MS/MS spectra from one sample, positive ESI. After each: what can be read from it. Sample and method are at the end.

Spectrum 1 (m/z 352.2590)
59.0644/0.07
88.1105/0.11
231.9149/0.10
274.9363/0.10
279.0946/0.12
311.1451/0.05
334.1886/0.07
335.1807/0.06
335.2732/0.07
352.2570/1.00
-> No formula scored well. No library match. RT 2.9 min.

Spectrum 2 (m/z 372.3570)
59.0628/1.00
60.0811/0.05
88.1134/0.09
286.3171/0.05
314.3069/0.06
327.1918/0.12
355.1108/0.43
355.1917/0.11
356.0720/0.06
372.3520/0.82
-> Small ions: 88.1134 C5H14N+, 60.0811 C3H10N+. No formula scored well. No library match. RT 2.9 min.

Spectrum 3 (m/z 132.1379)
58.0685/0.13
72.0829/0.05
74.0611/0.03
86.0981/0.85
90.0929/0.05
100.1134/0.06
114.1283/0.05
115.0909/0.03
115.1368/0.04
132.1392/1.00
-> Tentative composition C7H18NO+. This spectrum alone may not be enough to confirm it. RT 6.4 min.

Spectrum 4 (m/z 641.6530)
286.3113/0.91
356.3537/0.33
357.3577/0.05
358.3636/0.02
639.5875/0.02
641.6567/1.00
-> Tentative formulas, best first: C40H85N2O3+ (76% of fragment height). The first would be C40H84N2O3 as [M+H]+. If C40H85N2O3+: main product ions: 356.3537 C22H46NO2+, 286.3113 C18H40NO+. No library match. RT 3.6 min.

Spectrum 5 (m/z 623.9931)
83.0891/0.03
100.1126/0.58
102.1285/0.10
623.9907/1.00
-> Small ions: 102.1285 C6H16N+, 100.1126 C6H14N+. No formula scored well. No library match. RT 1.0 min.

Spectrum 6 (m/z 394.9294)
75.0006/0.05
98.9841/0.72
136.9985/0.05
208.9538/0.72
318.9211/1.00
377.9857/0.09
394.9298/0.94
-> Likely inorganic or metal-containing ion. (p = 0.80). RT 0.7 min.

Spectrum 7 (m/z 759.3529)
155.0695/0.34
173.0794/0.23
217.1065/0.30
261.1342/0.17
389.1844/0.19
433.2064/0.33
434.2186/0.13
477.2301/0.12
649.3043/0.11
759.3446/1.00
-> Tentative formulas, best first: C35H55N2O16+ (93% of fragment height). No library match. RT 0.3 min.

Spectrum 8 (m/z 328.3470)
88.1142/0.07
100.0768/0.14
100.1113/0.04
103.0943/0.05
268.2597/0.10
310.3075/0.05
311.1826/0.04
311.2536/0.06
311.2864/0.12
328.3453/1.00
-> Small ions: 100.1113 C6H14N+, 100.0768 C5H10NO+. No formula scored well. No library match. RT 2.3 min.

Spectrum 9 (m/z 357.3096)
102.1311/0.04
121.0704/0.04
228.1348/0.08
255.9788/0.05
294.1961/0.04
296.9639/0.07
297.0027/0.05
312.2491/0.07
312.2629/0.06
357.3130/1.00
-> No formula scored well. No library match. RT 1.8 min.

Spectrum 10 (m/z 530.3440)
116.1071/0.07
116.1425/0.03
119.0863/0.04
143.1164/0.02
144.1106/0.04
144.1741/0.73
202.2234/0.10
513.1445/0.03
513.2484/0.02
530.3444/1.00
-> Small ions: 144.1741 C9H22N+, 119.0863 C9H11+. No formula scored well. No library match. RT 0.6 min.

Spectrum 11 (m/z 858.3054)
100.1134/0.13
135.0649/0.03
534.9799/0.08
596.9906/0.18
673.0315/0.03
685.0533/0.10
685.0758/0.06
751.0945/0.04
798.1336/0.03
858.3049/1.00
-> Small ions: 100.1134 C6H14N+. No formula scored well. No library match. RT 5.6 min.

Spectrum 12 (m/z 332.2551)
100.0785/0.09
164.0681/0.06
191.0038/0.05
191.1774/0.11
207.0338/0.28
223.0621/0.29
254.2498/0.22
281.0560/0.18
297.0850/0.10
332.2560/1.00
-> No formula scored well. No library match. RT 0.9 min.

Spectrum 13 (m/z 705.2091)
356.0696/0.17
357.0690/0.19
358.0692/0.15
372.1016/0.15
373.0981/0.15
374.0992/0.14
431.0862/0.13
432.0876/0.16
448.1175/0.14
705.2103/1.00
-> No formula scored well. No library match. RT 4.8 min.

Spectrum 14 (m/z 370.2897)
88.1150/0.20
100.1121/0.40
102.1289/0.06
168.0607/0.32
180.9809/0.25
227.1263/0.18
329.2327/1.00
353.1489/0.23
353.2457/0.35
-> Small ions: 102.1289 C6H16N+, 100.1121 C6H14N+. No formula scored well. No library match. RT 3.2 min.

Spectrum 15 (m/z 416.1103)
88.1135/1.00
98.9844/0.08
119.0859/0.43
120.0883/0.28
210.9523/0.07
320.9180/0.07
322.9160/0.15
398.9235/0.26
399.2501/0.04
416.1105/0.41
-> Small ions: 119.0859 C9H11+, 88.1135 C5H14N+. No formula scored well. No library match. RT 0.6 min.

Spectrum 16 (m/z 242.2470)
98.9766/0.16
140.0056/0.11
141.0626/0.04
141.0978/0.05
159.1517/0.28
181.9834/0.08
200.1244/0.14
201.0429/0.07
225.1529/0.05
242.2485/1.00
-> No formula scored well. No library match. RT 2.3 min.

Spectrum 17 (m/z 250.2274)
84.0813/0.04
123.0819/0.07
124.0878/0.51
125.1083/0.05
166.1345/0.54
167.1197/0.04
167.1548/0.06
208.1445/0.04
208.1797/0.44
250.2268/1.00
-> C15H28N3+; most likely C15H27N3 as [M+H]+. No structure assigned. (p = 0.86). RT 1.6 min.
Peak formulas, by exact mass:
m/z 84.0813 C5H10N+
m/z 124.0878 C6H10N3+
m/z 125.1083 C7H13N2+
m/z 166.1345 C9H16N3+ (C6H12 lost)
m/z 167.1548 C10H19N2+ (C5H9N lost)
m/z 208.1797 C12H22N3+ (C3H6 lost)
m/z 250.2268 C15H28N3+ (precursor)

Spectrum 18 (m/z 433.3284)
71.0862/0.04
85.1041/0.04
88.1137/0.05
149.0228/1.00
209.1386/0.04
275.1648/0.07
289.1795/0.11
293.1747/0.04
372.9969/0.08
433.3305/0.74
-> C27H45O4+; most likely C27H44O4 as [M+H]+. No structure assigned. Likely class: Benzene and substituted derivatives. (p = 0.81). RT 5.7 min.
Ranked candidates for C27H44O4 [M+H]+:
2-O-decyl 1-O-nonyl benzene-1,2-dicarboxylate, CCCCCCCCCCOC(=O)c1ccccc1C(=O)OCCCCCCCCC, p=0.21
2-O-(8-methylnonyl) 1-O-nonyl benzene-1,2-dicarboxylate, CCCCCCCCCOC(=O)c1ccccc1C(=O)OCCCCCCCC(C)C, p=0.08
1-O-decyl 2-O-(7-methyloctyl) benzene-1,2-dicarboxylate, CCCCCCCCCCOC(=O)c1ccccc1C(=O)OCCCCCCC(C)C, p=0.07
1-O-butyl 2-O-pentadecyl benzene-1,2-dicarboxylate, CCCCCCCCCCCCCCCOC(=O)c1ccccc1C(=O)OCCCC, p=0.06
something else, p=0.58
Peak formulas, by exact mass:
m/z 71.0862 C5H11+
m/z 149.0228 C8H5O3+
m/z 275.1648 C17H23O3+
m/z 289.1795 C18H25O3+
m/z 433.3305 C27H45O4+ (precursor)

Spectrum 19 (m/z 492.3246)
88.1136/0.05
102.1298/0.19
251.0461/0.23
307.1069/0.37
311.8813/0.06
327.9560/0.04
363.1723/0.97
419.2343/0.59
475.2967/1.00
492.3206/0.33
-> [M+NH4]+ of C28H43O4P, probably bis(2,4-ditert-butylphenyl) hydrogen phosphate, CC(C)(C)c1ccc(OP(=O)(O)Oc2ccc(C(C)(C)C)cc2C(C)(C)C)c(C(C)(C)C)c1. Likely class: Organic phosphoric acids and derivatives. (p = 0.72). RT 0.1 min.
Ranked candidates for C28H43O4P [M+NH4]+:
bis(2,4-ditert-butylphenyl) hydrogen phosphate, CC(C)(C)c1ccc(OP(=O)(O)Oc2ccc(C(C)(C)C)cc2C(C)(C)C)c(C(C)(C)C)c1, p=0.72
something else, p=0.28
Peak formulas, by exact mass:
m/z 251.0461 C12H12O4P+
m/z 307.1069 C16H20O4P+
m/z 363.1723 C20H28O4P+
m/z 419.2343 C24H36O4P+ (C4H11N lost)
m/z 475.2967 C28H44O4P+ (NH3 lost)
m/z 492.3206 C28H47NO4P+ (precursor)

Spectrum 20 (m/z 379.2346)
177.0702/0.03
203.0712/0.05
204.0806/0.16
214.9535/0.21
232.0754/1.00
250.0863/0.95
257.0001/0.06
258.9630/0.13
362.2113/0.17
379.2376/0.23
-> [M+NH4]+ of C24H27NO2; best candidate, uncertain: Octocrylene, CCCCC(CC)COC(=O)C(C#N)=C(c1ccccc1)c1ccccc1. RT 2.1 min.

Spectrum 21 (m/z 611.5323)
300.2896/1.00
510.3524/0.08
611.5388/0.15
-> Tentatively the lipid Cer 36:3;O4 (C36H67NO5, [M+NH4]+). (p = 0.51). RT 1.8 min.
Peak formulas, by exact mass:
m/z 300.2896 C18H38NO2+
m/z 611.5388 C36H71N2O5+ (precursor)

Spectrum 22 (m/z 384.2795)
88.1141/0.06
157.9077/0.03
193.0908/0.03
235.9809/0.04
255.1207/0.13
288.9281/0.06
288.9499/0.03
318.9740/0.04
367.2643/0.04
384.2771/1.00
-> No formula scored well. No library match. RT 2.4 min.

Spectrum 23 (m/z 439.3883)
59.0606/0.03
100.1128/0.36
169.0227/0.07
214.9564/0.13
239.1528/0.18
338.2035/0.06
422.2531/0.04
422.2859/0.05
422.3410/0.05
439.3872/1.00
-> Tentative composition C26H51N2O3+. Another ion of the same compound would help confirm this. RT 2.6 min.

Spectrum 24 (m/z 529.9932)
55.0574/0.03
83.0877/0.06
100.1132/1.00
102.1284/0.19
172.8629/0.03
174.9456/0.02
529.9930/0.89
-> Small ions: 102.1284 C6H16N+, 100.1132 C6H14N+. No formula scored well. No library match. RT 0.8 min.

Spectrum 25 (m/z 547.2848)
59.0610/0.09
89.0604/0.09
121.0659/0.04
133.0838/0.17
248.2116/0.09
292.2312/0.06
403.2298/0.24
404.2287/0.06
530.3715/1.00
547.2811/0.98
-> Small ions: 89.0604 C4H9O2+, 59.0610 C2H7N2+. No formula scored well. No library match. RT 1.4 min.

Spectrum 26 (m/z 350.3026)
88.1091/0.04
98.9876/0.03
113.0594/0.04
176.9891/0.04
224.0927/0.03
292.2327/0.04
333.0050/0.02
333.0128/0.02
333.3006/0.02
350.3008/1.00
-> No formula scored well. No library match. RT 1.6 min.

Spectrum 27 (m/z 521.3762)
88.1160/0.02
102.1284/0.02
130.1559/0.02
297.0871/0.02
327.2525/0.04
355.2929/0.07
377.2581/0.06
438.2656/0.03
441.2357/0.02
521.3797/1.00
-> Ion formula C29H54NaO6+; adduct and structure open. Another ion of the same compound would help confirm this. RT 6.0 min.

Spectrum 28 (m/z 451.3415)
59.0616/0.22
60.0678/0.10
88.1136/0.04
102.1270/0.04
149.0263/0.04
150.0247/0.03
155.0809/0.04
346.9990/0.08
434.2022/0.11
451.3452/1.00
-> Small ions: 102.1270 C6H16N+, 88.1136 C5H14N+, 59.0616 C2H7N2+. No formula scored well. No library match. RT 3.4 min.

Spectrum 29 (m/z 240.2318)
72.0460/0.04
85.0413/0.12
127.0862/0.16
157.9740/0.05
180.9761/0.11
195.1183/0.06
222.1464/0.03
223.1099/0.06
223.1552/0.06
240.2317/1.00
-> Small ions: 72.0460 C3H6NO+. No formula scored well. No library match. RT 1.5 min.

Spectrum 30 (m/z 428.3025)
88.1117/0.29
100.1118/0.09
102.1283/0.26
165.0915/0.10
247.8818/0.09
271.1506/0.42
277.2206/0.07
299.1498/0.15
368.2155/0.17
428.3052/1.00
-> Small ions: 102.1283 C6H16N+, 100.1118 C6H14N+, 88.1117 C5H14N+. No formula scored well. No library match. RT 1.7 min.

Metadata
Run type: standard
Material: lipid standards
Project: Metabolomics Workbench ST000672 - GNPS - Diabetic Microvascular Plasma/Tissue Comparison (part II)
